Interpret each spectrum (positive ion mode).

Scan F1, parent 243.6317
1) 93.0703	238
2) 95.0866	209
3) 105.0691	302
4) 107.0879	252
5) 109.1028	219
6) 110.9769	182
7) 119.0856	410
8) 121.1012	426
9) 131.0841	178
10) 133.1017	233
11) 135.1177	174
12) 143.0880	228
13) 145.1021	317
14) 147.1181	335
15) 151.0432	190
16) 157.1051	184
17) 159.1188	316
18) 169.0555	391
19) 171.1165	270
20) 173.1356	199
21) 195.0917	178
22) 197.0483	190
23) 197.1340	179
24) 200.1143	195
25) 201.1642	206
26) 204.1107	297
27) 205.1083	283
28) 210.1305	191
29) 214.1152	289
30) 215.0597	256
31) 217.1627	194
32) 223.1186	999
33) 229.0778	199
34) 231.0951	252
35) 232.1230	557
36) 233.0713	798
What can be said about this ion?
Unassigned. Retention time: 343 s.

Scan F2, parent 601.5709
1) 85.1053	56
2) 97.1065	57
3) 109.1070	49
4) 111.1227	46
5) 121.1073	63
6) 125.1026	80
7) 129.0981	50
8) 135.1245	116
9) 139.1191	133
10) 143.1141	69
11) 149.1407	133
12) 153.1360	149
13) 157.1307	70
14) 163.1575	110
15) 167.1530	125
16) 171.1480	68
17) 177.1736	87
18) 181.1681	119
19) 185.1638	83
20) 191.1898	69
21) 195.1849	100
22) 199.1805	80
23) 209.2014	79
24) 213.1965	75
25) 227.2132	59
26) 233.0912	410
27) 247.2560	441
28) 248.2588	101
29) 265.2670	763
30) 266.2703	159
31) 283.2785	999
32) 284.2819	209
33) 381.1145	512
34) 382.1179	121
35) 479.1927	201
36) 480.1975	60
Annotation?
By mass alone: 163.1575 C6H19N4O+, 149.1407 C5H17N4O+. Retention time: 431 s.

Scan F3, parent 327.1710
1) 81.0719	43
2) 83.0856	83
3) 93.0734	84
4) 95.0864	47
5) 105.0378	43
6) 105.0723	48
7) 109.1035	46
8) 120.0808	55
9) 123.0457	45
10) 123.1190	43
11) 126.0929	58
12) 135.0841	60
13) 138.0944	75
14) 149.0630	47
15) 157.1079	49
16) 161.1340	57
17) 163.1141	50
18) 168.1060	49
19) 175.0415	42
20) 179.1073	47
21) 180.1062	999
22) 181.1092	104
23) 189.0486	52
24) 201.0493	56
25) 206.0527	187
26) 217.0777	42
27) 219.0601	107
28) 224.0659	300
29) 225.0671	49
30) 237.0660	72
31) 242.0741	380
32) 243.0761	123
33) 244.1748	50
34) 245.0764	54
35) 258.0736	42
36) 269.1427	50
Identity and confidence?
Tentative composition C19H23N2O3+. Some main peaks are unassigned, so the spectrum may be mixed. Retention time: 322 s.

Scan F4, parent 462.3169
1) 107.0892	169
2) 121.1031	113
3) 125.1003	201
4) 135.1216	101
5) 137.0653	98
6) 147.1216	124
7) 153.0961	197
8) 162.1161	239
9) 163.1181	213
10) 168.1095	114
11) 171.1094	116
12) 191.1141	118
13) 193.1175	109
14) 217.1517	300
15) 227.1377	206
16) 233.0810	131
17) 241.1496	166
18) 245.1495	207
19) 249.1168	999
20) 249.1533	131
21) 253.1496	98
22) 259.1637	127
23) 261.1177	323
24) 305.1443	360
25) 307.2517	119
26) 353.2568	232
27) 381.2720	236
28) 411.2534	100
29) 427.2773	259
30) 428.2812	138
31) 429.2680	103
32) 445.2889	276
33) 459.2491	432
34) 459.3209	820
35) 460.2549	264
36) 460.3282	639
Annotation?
Neutral losses: NH3 to 445.2889, H2O + NH3 to 427.2773. By mass alone: 121.1031 C9H13+. Retention time: 302 s.

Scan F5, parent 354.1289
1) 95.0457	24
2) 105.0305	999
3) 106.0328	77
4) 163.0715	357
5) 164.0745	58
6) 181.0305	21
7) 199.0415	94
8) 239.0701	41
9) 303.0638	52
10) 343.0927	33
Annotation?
Candidate ion formulas, none certain: C16H21FN3O3S+ 0.21. Retention time: 404 s.

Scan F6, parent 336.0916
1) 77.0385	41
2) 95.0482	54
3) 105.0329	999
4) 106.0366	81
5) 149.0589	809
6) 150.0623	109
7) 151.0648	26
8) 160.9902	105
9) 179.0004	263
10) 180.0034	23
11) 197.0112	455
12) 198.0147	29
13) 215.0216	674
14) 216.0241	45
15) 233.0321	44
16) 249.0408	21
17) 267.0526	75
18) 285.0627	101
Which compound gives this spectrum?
Reads as calcium adduct ion (CaC11H22NO8+). Estimated probability 0.53. Retention time: 362 s.

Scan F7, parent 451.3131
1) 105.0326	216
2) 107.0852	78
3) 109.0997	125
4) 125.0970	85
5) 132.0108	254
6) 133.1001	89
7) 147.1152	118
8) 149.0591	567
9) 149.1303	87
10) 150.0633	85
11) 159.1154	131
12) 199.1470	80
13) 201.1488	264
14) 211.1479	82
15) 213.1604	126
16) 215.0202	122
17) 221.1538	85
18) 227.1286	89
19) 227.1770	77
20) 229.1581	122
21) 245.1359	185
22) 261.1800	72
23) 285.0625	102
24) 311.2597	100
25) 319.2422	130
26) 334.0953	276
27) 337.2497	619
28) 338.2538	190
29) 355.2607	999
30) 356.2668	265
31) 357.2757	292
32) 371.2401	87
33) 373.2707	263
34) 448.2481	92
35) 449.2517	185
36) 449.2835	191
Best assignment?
Tentative composition C25H43N2O5+. Estimated probability 0.70. Retention time: 362 s.
Fragment ions: m/z 105.0326 C7H5O+ | m/z 107.0852 C8H11+ | m/z 109.0997 C8H13+ | m/z 125.0970 C8H13O+ | m/z 133.1001 C10H13+ | m/z 149.0591 C9H9O2+ | m/z 149.1303 C6H17N2O2+ | m/z 159.1154 C12H15+ | m/z 199.1470 C15H19+ | m/z 201.1488 C11H21O3+ | m/z 211.1479 C16H19+ | m/z 213.1604 C11H21N2O2+ | m/z 221.1538 C14H21O2+ | m/z 227.1286 C12H19O4+ | m/z 227.1770 C12H23N2O2+ | m/z 229.1581 C16H21O+ | m/z 245.1359 C12H21O5+ | m/z 261.1800 C12H25N2O4+ (C13H18O lost) | m/z 311.2597 C19H35O3+ (C6H8N2O2 lost) | m/z 373.2707 C19H37N2O5+ (C6H6 lost)

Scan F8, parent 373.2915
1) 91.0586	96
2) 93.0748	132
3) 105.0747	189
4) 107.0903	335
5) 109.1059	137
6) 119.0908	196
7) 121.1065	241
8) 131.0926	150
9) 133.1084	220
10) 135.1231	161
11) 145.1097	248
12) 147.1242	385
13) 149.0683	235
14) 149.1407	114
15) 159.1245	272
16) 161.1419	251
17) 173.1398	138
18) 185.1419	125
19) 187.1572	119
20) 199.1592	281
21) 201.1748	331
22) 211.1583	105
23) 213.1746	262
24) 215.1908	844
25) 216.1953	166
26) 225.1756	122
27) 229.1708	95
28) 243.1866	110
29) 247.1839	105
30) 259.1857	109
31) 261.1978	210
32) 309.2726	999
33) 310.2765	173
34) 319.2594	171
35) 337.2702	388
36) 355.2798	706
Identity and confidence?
Neutral losses: H2O to 355.2798, 2 H2O to 337.2702, 3 H2O to 319.2594, CH2O2 + H2O to 309.2726. By mass alone: 161.1419 C6H17N4O+, 149.1407 C5H17N4O+, 147.1242 C5H15N4O+. Retention time: 435 s.

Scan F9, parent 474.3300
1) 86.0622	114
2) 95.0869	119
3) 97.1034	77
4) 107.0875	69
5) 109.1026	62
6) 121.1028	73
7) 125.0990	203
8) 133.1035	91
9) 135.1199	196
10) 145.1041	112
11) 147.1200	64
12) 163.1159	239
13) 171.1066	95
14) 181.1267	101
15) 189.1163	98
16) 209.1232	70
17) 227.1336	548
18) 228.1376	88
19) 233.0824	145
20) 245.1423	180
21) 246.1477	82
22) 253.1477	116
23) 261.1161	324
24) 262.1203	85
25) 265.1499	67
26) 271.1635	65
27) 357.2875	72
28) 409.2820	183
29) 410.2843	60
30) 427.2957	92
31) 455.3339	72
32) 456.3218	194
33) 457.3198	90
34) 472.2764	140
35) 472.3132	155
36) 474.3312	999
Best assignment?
Neutral losses: H2O to 456.3218. By mass alone: 121.1028 C9H13+, 109.1026 C8H13+, 107.0875 C8H11+, 95.0869 C7H11+. Retention time: 315 s.

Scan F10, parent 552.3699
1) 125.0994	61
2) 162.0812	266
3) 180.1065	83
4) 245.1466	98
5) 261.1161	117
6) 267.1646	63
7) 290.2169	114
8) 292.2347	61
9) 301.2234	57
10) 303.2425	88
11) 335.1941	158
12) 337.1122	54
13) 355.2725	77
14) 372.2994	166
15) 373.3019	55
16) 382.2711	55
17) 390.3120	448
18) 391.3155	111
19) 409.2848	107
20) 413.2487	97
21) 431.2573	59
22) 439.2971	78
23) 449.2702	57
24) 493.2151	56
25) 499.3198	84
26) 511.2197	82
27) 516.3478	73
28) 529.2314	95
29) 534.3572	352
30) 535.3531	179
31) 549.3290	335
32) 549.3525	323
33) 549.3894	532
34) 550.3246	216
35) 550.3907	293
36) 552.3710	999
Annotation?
Neutral losses: H2O to 534.3572, 2 H2O to 516.3478. Retention time: 299 s.

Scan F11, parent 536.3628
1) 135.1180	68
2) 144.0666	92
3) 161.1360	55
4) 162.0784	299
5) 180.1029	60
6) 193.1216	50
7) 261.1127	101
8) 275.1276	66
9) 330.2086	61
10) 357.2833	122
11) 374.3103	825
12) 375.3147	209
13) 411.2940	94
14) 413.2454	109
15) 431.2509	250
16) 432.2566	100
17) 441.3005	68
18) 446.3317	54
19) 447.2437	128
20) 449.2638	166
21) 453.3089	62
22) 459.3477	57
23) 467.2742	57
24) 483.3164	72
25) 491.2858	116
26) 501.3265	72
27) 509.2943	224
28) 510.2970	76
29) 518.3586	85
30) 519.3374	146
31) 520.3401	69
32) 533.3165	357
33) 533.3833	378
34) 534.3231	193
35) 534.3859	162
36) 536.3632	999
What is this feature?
Neutral losses: NH3 to 519.3374, C6H10O5 to 374.3103. By mass alone: 135.1180 C10H15+. Retention time: 332 s.

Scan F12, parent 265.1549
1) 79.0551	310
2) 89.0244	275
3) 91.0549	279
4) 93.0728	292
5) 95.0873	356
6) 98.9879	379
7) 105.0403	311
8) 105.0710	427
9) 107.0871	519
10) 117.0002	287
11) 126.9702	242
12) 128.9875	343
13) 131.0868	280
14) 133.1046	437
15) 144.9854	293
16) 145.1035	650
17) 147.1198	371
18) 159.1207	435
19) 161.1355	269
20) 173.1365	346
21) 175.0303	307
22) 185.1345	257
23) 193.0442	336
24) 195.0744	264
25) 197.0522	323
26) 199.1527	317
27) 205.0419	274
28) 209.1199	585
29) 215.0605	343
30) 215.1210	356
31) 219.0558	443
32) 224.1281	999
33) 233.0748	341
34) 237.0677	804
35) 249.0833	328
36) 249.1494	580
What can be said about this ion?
By mass alone: 107.0871 C8H11+, 95.0873 C7H11+, 79.0551 C6H7+. Retention time: 325 s.

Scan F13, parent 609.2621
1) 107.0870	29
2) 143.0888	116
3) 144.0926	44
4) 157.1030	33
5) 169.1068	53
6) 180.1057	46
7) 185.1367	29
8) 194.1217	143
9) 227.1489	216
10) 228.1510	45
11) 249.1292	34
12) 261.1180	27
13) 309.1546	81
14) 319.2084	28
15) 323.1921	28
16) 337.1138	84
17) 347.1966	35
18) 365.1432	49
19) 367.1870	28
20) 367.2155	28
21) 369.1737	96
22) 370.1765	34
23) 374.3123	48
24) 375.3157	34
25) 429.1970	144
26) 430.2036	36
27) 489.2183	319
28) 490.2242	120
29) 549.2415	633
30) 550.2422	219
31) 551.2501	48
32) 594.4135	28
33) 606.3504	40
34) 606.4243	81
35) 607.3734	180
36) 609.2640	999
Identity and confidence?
Neutral losses: C2H4O2 to 549.2415, C6H12O6 to 429.1970. Retention time: 317 s.

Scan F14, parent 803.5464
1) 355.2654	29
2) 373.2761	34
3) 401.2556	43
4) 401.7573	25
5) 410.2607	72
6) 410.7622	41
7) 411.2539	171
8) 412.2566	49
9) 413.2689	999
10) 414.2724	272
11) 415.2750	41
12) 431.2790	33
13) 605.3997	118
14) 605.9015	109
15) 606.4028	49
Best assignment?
The ion is C48H76NaO8+. This scan alone may not settle the call. Estimated probability 0.95. Retention time: 339 s.

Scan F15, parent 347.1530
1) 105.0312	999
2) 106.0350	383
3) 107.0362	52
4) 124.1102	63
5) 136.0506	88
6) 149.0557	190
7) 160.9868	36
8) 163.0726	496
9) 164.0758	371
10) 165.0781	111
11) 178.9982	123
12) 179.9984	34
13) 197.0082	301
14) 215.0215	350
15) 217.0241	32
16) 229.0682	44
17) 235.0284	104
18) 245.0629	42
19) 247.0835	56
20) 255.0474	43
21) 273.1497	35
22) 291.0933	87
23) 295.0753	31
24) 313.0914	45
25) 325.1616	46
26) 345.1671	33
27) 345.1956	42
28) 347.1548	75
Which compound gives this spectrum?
Tentative composition C19H23O6+. The call may need more than this one scan. Some main peaks are unassigned, so the spectrum may be mixed. Retention time: 392 s.

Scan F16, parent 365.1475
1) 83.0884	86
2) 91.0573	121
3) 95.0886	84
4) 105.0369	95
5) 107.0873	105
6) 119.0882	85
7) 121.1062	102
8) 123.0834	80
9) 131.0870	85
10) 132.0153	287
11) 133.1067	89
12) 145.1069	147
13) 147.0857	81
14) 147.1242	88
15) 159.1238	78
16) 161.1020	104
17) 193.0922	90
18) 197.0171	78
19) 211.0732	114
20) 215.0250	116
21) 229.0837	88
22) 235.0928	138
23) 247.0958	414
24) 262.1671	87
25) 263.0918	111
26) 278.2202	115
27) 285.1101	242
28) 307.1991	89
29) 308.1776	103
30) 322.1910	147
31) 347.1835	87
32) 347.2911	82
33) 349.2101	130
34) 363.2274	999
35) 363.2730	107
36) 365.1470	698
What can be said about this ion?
By mass alone: 147.1242 C5H15N4O+, 107.0873 C8H11+. Retention time: 295 s.

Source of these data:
Species: Homo sapiens
MS platform: impact
This injection: material: feces; clinical group: healthy; extract: methanol-water (1:1); method: C18 reverse phase, positive ESI, Bruker Maxis Impact
Dataset: SEED Grants - - Fecal
Repository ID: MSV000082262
